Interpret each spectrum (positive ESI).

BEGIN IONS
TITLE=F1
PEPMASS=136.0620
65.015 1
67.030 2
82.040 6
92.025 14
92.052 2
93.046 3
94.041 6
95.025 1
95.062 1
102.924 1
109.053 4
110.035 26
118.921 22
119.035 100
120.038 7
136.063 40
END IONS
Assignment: Best ion formula, uncertain: C5H6N5+. The call may need more than this one scan. (p = 0.82). It comes off at 0.3 min.
Assigned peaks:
- 82.040 C3H4N3+ loss of C2H2N2
- 92.025 C4H2N3+ loss of CH4N2
- 94.041 C4H4N3+ loss of CH2N2
- 119.035 C5H3N4+ loss of NH3
- 136.063 C5H6N5+ (precursor)

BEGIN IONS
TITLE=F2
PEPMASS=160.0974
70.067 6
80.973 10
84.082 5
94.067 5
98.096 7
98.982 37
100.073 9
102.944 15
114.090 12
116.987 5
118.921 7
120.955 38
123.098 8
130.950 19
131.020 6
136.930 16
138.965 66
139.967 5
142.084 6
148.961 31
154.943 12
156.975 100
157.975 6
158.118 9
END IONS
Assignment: Best ion formula, uncertain: C7H14NO3+. Much of the strong signal is not assigned to this ion. It comes off at 0.3 min.

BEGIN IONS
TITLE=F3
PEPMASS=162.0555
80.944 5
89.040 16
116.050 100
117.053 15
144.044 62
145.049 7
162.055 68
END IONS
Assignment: C9H8NO2+; most likely C9H7NO2 as [M+H]+. No structure assigned. This scan alone may not settle the call. (p = 0.85). It comes off at 2.7 min.
Structure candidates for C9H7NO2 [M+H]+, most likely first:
- 2,4-Quinolinediol, Oc1cc(O)c2ccccc2n1, p=0.18
- 2,8-Quinolinediol, O=c1ccc2cccc(O)c2[nH]1, p=0.05
- quinoline-2,6-diol, Oc1ccc2nc(O)ccc2c1, p=0.04
- 7-hydroxy-1H-quinolin-2-one, O=c1ccc2ccc(O)cc2[nH]1, p=0.03
- something else, p=0.70
Assigned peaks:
- 89.040 C7H5+ loss of C2H3NO2
- 116.050 C8H6N+ loss of CH2O2
- 144.044 C9H6NO+ loss of H2O
- 162.055 C9H8NO2+ (precursor)

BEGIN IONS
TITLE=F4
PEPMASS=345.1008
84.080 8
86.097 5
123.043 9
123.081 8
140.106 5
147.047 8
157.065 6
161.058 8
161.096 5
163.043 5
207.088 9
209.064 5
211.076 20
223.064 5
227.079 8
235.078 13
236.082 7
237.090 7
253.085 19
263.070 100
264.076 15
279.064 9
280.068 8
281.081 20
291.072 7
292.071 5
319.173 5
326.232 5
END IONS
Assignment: Fragments with one fitting formula: 123.081 C8H11O+, 84.080 C5H10N+. Formula: undetermined. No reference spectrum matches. It comes off at 3.0 min.

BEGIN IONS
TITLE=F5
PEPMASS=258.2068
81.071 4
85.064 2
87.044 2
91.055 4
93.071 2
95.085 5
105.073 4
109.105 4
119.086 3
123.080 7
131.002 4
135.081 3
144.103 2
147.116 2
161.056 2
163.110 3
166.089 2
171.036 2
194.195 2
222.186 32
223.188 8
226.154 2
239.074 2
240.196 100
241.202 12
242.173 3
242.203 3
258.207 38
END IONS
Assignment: C14H28NO3+; most likely C14H27NO3 as [M+H]+. No structure assigned. This scan alone may not settle the call. (p = 0.88). It comes off at 3.1 min.
Structure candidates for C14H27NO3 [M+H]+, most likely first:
- CC1NC(CCCCCCCC(=O)O)CCC1O, p=0.11
- something else, p=0.89
Assigned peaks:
- 91.055 C7H7+ loss of C7H21NO3
- 95.085 C7H11+ loss of C7H17NO3
- 123.080 C8H11O+ loss of C6H17NO2
- 222.186 C14H24NO+ loss of 2 H2O
- 240.196 C14H26NO2+ loss of H2O
- 258.207 C14H28NO3+ (precursor)

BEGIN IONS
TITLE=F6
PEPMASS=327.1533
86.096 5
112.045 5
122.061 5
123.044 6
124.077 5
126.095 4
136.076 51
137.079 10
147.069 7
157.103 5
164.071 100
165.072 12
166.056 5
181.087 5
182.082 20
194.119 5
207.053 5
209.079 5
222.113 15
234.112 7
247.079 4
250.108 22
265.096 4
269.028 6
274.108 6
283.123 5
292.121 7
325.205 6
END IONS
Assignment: Fragments with one fitting formula: 136.076 C8H10NO+, 124.077 C7H10NO+, 86.096 C5H12N+. Formula: undetermined. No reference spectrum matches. It comes off at 3.2 min.

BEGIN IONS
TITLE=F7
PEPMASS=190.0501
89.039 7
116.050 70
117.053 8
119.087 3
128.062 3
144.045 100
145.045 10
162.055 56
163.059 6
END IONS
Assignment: Tentatively Kynurenic acid, O=C(O)c1cc(=O)c2ccccc2[nH]1 or a related isomer (C10H7NO3, [M+H]+). Class: Quinolines and derivatives. (p = 0.52). It comes off at 3.4 min.
Structure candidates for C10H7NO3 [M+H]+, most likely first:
- Kynurenic acid, O=C(O)c1cc(=O)c2ccccc2[nH]1, p=0.38
- 8-hydroxy-2-quinolinecarboxylic acid, O=C(O)c1ccc2cccc(O)c2n1, p=0.05
- something else, p=0.57
Assigned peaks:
- 89.039 C7H5+ loss of C3H3NO3
- 116.050 C8H6N+ loss of C2H2O3
- 144.045 C9H6NO+ loss of CH2O2
- 162.055 C9H8NO2+ loss of CO

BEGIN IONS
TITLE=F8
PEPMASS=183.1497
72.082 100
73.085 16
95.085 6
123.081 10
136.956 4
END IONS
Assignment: C10H19N2O+; most likely C10H18N2O as [M+H]+. No structure assigned. (p = 0.90). It comes off at 3.6 min.
Assigned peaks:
- 72.082 C4H10N+ loss of C6H9NO
- 95.085 C7H11+ loss of C3H8N2O
- 123.081 C8H11O+ loss of C2H8N2

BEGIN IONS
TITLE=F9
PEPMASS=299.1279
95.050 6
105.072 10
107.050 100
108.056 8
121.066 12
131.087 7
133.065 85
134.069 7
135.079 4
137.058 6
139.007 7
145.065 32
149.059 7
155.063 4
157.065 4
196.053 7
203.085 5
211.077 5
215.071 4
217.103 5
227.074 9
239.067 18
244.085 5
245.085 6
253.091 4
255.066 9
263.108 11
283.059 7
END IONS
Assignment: [M+H]+ of C18H18O4, probably Enterolactone, O=C1OCC(Cc2cccc(O)c2)C1Cc1cccc(O)c1. Class: Furanoid lignans. (p = 0.86). It comes off at 4.5 min.
Structure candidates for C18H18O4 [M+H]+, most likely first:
- Enterolactone, O=C1OCC(Cc2cccc(O)c2)C1Cc1cccc(O)c1, p=0.86
- something else, p=0.14
Assigned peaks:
- 95.050 C6H7O+
- 107.050 C7H7O+ loss of C11H12O3
- 121.066 C8H9O+ loss of C10H10O3
- 133.065 C9H9O+ loss of C9H10O3
- 145.065 C10H9O+ loss of C8H10O3
- 157.065 C11H9O+ loss of C7H10O3
- 211.077 C14H11O2+ loss of C4H8O2
- 215.071 C13H11O3+ loss of C5H8O
- 217.103 C17H13+ loss of CH6O4
- 255.066 C15H11O4+ loss of C3H8
- 263.108 C18H15O2+ loss of 2 H2O

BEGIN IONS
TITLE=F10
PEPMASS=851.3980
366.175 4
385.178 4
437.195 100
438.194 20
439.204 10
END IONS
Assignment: Best ion formula, uncertain: C48H60NaO12+. (p = 0.79). It comes off at 5.8 min.
Assigned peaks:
- 437.195 C24H30NaO6+
- 439.204 C31H28NaO+

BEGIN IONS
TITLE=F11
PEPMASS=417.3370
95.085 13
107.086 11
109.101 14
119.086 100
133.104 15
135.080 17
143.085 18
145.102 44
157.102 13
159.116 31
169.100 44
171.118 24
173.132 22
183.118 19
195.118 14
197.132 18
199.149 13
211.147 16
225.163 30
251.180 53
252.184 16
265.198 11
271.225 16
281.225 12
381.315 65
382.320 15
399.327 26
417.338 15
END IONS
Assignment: Ion formula C27H45O3+; adduct and structure open. This scan alone may not settle the call. It comes off at 5.8 min.

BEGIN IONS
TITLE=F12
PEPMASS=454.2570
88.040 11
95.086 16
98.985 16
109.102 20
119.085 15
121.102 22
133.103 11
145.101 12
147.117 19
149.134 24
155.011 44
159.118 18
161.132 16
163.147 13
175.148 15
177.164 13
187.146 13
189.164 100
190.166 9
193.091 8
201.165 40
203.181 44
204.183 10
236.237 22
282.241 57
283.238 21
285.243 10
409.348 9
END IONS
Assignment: C20H41NO8P+; most likely C20H40NO8P as [M+H]+. No structure assigned. (p = 0.80). It comes off at 5.9 min.
Assigned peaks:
- 88.040 C3H6NO2+
- 95.086 C7H11+
- 98.985 H4O4P+
- 109.102 C8H13+
- 119.085 C9H11+
- 121.102 C9H13+
- 133.103 C10H13+
- 145.101 C11H13+
- 147.117 C11H15+
- 149.134 C11H17+
- 155.011 C3H8O5P+
- 159.118 C12H15+
- 175.148 C13H19+
- 177.164 C13H21+
- 189.164 C14H21+
- 201.165 C15H21+
- 203.181 C15H23+
- 236.237 C16H30N+
- 285.243 C17H33O3+ loss of C3H8NO5P

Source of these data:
Sample origin: Rhinoceros unicornis
Instrument: maXis
Study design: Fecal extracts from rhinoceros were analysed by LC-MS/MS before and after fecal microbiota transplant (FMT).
Method: maXis C18 UHPLC positive
Extract: methanol
Material: feces
Data set: SD Zoo - Rhino FMT - Maxis
Tags: Rhino, fecal
